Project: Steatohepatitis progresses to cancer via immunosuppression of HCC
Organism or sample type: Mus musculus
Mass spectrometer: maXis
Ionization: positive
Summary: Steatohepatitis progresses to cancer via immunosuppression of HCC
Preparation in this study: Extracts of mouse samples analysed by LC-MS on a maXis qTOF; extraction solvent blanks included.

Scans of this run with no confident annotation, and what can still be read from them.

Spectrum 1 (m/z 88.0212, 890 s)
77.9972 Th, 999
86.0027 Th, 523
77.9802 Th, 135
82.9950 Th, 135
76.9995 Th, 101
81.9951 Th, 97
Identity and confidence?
Ion formula C3H6NS+; adduct and structure open. A better scan would help confirm this.

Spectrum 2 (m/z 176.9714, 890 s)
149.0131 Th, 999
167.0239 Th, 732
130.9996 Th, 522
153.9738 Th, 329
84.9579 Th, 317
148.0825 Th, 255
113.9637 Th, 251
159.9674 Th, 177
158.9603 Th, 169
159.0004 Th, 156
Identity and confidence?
Ion formula probably CH7O6P2+. Much of the strong signal is not assigned to this ion.

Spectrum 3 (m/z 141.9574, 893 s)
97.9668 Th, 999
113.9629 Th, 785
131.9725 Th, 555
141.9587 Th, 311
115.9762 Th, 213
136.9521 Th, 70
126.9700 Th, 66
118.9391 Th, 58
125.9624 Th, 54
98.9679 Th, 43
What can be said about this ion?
Reads as inorganic or metal-containing ion. Confidence 0.80.

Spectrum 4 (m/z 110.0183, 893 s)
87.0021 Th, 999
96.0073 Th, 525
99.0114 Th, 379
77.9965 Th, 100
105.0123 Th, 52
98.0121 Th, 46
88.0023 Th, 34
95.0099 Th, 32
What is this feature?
Likely magnesium adduct ion: MgC2H7O2Na+. Confidence 0.81.

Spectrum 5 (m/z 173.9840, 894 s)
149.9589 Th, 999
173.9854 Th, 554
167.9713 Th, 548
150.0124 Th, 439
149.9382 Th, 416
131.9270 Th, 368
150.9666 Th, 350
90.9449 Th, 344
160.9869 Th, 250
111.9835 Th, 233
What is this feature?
Reads as inorganic or metal-containing ion. Confidence 0.80.

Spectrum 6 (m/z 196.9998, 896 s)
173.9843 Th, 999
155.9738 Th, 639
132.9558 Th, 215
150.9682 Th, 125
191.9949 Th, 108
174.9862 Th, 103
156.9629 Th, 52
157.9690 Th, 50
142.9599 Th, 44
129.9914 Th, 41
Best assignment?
Reads as inorganic or metal-containing ion. Confidence 0.80.

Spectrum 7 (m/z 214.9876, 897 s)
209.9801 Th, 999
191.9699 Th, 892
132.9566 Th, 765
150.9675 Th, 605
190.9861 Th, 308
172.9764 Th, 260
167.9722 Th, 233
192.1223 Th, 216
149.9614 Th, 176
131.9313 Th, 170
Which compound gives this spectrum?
Reads as inorganic or metal-containing ion. Confidence 0.80.

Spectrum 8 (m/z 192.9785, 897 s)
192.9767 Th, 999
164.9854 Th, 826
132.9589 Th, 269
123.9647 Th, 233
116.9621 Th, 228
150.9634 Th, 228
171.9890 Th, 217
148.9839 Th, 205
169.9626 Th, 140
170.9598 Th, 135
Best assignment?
Reads as inorganic or metal-containing ion. Confidence 0.65.

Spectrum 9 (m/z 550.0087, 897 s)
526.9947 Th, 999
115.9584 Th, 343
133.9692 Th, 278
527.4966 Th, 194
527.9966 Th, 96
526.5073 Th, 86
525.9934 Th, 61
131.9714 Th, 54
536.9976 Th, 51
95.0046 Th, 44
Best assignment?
Reads as inorganic or metal-containing ion. A better scan would help confirm this. Confidence 0.77.

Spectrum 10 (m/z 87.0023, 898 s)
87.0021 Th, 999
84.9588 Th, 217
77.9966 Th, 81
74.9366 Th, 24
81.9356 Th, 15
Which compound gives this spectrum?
Reads as inorganic or metal-containing ion. Confidence 0.80.

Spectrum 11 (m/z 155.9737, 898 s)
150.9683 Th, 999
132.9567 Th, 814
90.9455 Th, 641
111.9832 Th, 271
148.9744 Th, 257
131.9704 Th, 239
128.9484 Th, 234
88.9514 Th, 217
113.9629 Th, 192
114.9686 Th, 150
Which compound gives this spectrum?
Reads as inorganic or metal-containing ion. Confidence 0.65.

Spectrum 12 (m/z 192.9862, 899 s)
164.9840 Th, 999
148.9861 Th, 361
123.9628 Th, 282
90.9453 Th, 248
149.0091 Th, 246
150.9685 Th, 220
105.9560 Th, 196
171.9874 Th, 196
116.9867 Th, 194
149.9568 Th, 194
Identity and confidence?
Reads as inorganic or metal-containing ion. Confidence 0.65.

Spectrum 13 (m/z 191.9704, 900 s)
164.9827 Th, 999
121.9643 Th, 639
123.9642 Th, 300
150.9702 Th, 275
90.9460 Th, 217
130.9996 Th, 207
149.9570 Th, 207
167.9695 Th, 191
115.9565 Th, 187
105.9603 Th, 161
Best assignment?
Reads as inorganic or metal-containing ion. Confidence 0.65.
